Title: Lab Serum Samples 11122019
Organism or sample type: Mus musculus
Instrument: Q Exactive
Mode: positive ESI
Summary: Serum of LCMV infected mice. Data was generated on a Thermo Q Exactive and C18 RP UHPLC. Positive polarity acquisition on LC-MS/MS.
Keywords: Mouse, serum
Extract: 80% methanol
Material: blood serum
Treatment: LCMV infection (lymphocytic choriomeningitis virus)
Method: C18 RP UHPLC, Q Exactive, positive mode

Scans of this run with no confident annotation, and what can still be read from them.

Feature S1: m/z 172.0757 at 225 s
55.019:874[C3H3O+ (C8H7N lost)] 71.930:44 72.938:31 89.940:89 107.951:137 125.961:301 130.065:954[C9H8N+ (C2H2O lost)] 130.967:255 148.977:905 172.076:999[C11H10NO+ precursor]
Interpretation: Tentatively Indole-3-propionic acid, O=C(O)CCc1c[nH]c2ccccc12 (C11H11NO2, [M+H-H2O]+). Confidence 0.55.
Structure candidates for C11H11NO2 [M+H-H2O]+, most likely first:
  Indole-3-propionic acid, O=C(O)CCc1c[nH]c2ccccc12: 0.55
  none of these: 0.45

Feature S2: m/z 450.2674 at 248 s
81.071:142[C6H9+] 95.086:158[C7H11+] 105.070:121[C8H9+] 107.086:195[C8H11+] 109.102:124[C8H13+] 121.101:309[C9H13+] 126.022:676[C2H8NO3S+] 133.102:188[C10H13+] 135.117:196[C10H15+] 145.101:131[C11H13+] 147.117:180[C11H15+] 149.133:128[C11H17+] 159.117:194[C12H15+] 161.132:218[C12H17+] 163.112:105[C11H15O+] 173.133:109[C13H17+] 175.148:311[C13H19+] 185.133:98[C14H17+] 187.148:128[C14H19+] 189.164:114[C14H21+] 201.164:739[C15H21+] 213.164:102[C16H21+] 215.179:239[C16H23+] 281.227:94[C21H29+ (C4H11NO4S lost)] 283.242:702 307.242:323[C23H31+ (C2H9NO4S lost)] 325.253:631[C23H33O+ (C2H7NO3S lost)] 450.268:999[C25H40NO4S+ precursor]
Interpretation: Tentatively CC(CC(=O)NCCS(=O)(=O)O)C1CCC2C3C(O)CC4CC(O)CCC4(C)C3CCC12C or a related isomer (C25H43NO6S, [M+H-2H2O]+). Confidence 0.64.

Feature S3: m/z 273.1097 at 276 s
95.086:31[C7H11+ (C7H7NaO4 lost)] 105.071:30[C8H9+ (C6H9NaO4 lost)] 107.086:28[C8H11+ (C6H7NaO4 lost)] 131.086:57[C10H11+ (C4H7NaO4 lost)] 145.101:84[C11H13+ (C3H5NaO4 lost)] 145.861:22 147.117:56[C11H15+ (C3H3NaO4 lost)] 159.117:53[C12H15+ (C2H3NaO4 lost)] 163.909:23 172.124:23[C13H16+•] 173.133:82 185.176:21 213.163:27 237.163:26 255.173:42 255.211:146 259.751:22 273.110:999[C14H18NaO4+ precursor]
Interpretation: Composition C14H18NaO4+; not identified further. Another ion of the same compound would help confirm this. Confidence 0.94.

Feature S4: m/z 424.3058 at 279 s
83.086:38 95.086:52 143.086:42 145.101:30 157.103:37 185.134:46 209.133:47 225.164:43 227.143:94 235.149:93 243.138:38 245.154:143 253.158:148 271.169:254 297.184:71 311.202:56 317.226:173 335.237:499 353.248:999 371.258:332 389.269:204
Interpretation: Tentatively 7-Ketodeoxycholic acid, CC(CCC(=O)O)C1CCC2C3C(=O)CC4CC(O)CCC4(C)C3CC(O)C12C (C24H38O5, [M+NH4]+).

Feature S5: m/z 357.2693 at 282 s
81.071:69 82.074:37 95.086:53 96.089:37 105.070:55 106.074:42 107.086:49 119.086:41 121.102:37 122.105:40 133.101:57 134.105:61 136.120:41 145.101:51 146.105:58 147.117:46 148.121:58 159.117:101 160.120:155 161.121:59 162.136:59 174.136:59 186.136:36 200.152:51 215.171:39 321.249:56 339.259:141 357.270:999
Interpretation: Neutral losses: H2O to 339.259, 2 H2O to 321.249. Fragments with one fitting formula: 147.117 C11H15+, 145.101 C11H13+, 133.101 C10H13+, 121.102 C9H13+, 119.086 C9H11+, 107.086 C8H11+, 105.070 C8H9+, 95.086 C7H11+, 81.071 C6H9+. Formula: undetermined. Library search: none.

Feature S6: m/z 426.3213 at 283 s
81.070:81[C6H9+] 93.070:43[C7H9+] 95.086:85[C7H11+] 101.060:40 105.070:109[C8H9+] 107.086:63[C8H11+] 109.101:55[C8H13+] 119.086:59[C9H11+] 131.086:46[C10H11+] 133.102:60[C10H13+] 135.117:48[C10H15+] 145.101:61[C11H13+] 147.117:113[C11H15+] 149.132:42[C11H17+] 159.117:284[C12H15+] 161.133:91[C12H17+] 173.133:70[C13H17+] 177.127:46[C12H17O+] 185.133:55[C14H17+] 199.148:82[C15H19+] 207.138:43[C13H19O2+] 213.164:53[C16H21+] 255.212:45 319.242:41 337.253:221[C24H33O+ (H11NO4 lost)] 355.263:999[C24H35O2+ (H9NO3 lost)] 373.274:421[C24H37O3+ (2 H2O + NH3 lost)] 391.283:76
Interpretation: [M+NH4]+ of C24H40O5, probably Muricholic acid, CC(CCC(=O)O)C1CCC2C3C(O)C(O)C4CC(O)CCC4(C)C3CCC12C. Confidence 0.72.
Structure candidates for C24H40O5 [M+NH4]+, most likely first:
  Muricholic acid, CC(CCC(=O)O)C1CCC2C3C(O)C(O)C4CC(O)CCC4(C)C3CCC12C: 0.72
  CC(CCC(=O)O)C1CCC2C3C(O)CC4CC(O)CCC4(C)C3C(O)CC12C: 0.05
  none of these: 0.23

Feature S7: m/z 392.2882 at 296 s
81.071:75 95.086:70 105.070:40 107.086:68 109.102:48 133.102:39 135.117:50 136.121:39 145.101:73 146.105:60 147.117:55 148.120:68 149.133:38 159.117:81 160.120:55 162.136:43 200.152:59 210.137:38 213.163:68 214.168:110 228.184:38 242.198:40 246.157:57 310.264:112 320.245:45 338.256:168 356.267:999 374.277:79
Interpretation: Neutral losses: 3 H2O to 338.256. Fragments with one fitting formula: 159.117 C12H15+, 147.117 C11H15+, 145.101 C11H13+, 107.086 C8H11+, 95.086 C7H11+. Formula: undetermined. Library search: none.

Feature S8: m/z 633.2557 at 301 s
162.091:38 190.087:40 205.097:53[C11H13N2O2+] 229.097:34 253.096:31 255.113:149[C15H15N2O2+] 271.107:41[C15H15N2O3+] 271.144:53 273.124:33 283.108:38 286.131:33 299.139:999[C17H19N2O3+] 301.119:72[C16H17N2O4+] 315.133:32 326.129:43[C21H16N3O+] 327.133:87 355.263:38 427.149:86 429.165:60 633.259:149[C33H37N4O9+ precursor]
Interpretation: Tentative composition C33H37N4O9+. Confidence 0.66.

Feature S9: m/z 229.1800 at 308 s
67.055:199[C5H7+ (C8H18O3 lost)] 81.071:360[C6H9+ (C7H16O3 lost)] 83.086:240[C6H11+ (C7H14O3 lost)] 95.086:999[C7H11+ (C6H14O3 lost)] 107.086:335[C8H11+ (C5H14O3 lost)] 109.102:481[C8H13+ (C5H12O3 lost)] 119.086:361[C9H11+ (C4H14O3 lost)] 126.147:213 133.102:509[C10H13+ (C3H12O3 lost)] 135.117:366[C10H15+ (C3H10O3 lost)] 145.102:280[C11H13+ (C2H12O3 lost)] 147.117:456[C11H15+ (C2H10O3 lost)] 159.117:495[C12H15+ (CH10O3 lost)] 165.164:264[C12H21+ (CH2O2 + H2O lost)] 167.926:219 173.133:518 187.148:259
Interpretation: Likely formula C13H24O3 ([M+H]+, ion C13H25O3+). Confidence 0.78.
Structure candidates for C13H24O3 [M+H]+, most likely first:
  [(Z)-4-hydroxybut-2-enyl] nonanoate, CCCCCCCCC(=O)OCC=CCO: 0.12
  12-keto tridecanoic acid, CC(=O)CCCCCCCCCCC(=O)O: 0.04
  none of these: 0.84

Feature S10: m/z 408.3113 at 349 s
91.924:37 93.072:40 107.086:47[C8H11+] 113.977:31 121.102:57[C9H13+] 145.102:32 148.005:56 159.118:33 169.105:35 171.117:32 199.148:42[C15H19+] 213.164:64[C16H21+ (C8H21NO4 lost)] 223.148:50[C17H19+ (C7H23NO4 lost)] 241.159:56 285.221:38 319.242:101[C24H31+ (H11NO4 lost)] 337.253:507[C24H33O+ (H9NO3 lost)] 355.264:999[C24H35O2+ (2 H2O + NH3 lost)] 373.274:360[C24H37O3+ (H2O + NH3 lost)] 408.311:73[C24H42NO4+ precursor]
Interpretation: [M+NH4]+ of C24H38O4; probably 7alpha-hydroxy-3-oxo-5beta-cholan-24-oate, CC(CCC(=O)O)C1CCC2C3C(O)CC4CC(=O)CCC4(C)C3CCC12C or a near isomer. Likely class: Steroids and steroid derivatives. Confidence 0.83.
Structure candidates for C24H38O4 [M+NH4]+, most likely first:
  12alpha-hydroxy-3-oxo-5beta-cholan-24-oate, CC(CCC(=O)O)C1CCC2C3CCC4CC(=O)CCC4(C)C3CC(O)C12C: 0.28
  7alpha-hydroxy-3-oxo-5beta-cholan-24-oate, CC(CCC(=O)O)C1CCC2C3C(O)CC4CC(=O)CCC4(C)C3CCC12C: 0.21
  CC(CCC(=O)O)C1CCC2C3CC(=O)C4CC(O)CCC4(C)C3CCC12C: 0.03
  none of these: 0.48

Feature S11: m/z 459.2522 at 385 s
67.055:148[C5H7+] 81.071:160[C6H9+] 93.071:187[C7H9+] 95.086:181[C7H11+] 98.985:613[H4O4P+] 105.070:164[C8H9+] 107.086:134[C8H11+] 119.086:294[C9H11+] 121.101:232[C9H13+] 131.086:121[C10H11+] 133.101:240[C10H13+] 145.101:124[C11H13+] 147.117:231[C11H15+] 155.010:135[C3H8O5P+] 161.133:167[C12H17+] 171.117:156[C13H15+] 173.021:257[C3H10O6P+] 175.148:300[C13H19+] 185.132:208[C14H17+] 187.148:132[C14H19+] 189.164:362[C14H21+] 199.149:116[C15H19+] 203.180:396[C15H23+] 245.226:186[C18H29+] 259.242:246[C19H31+] 269.227:741[C20H29+ (C3H11O7P lost)] 287.237:999[C20H31O+ (C3H9O6P lost)] 361.274:306[C23H37O3+ (H3PO4 lost)]
Interpretation: Tentatively the lipid LPA 20:4 (C23H39O7P, [M+H]+). Confidence 0.65.

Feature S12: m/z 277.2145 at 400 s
55.055:25[C4H7+] 57.071:30[C4H9+] 67.055:34[C5H7+] 69.070:43[C5H9+] 70.950:23 79.055:65[C6H7+ (C10H23NaO2 lost)] 81.034:30[C5H5O+ (C11H25NaO lost)] 81.070:61[C6H9+ (C10H21NaO2 lost)] 84.931:25 91.055:67[C7H7+ (C9H23NaO2 lost)] 93.071:177[C7H9+ (C9H21NaO2 lost)] 95.086:42[C7H11+ (C9H19NaO2 lost)] 105.070:36[C8H9+ (C8H21NaO2 lost)] 107.086:82[C8H11+ (C8H19NaO2 lost)] 109.102:48[C8H13+ (C8H17NaO2 lost)] 119.086:37[C9H11+ (C7H19NaO2 lost)] 121.102:101[C9H13+ (C7H17NaO2 lost)] 133.102:41[C10H13+ (C6H17NaO2 lost)] 135.117:48[C10H15+ (C6H15NaO2 lost)] 147.117:34[C11H15+ (C5H15NaO2 lost)] 149.133:47[C11H17+ (C5H13NaO2 lost)] 161.097:27 161.134:35 179.878:27 277.215:999[C16H30NaO2+ precursor]
Interpretation: Tentative composition C16H30NaO2+. Another ion of the same compound would help confirm this. Confidence 0.87.

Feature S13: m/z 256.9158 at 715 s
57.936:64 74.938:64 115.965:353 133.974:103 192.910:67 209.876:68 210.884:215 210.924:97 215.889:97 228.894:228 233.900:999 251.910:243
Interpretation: Reads as inorganic or metal-containing ion. Confidence 0.80.
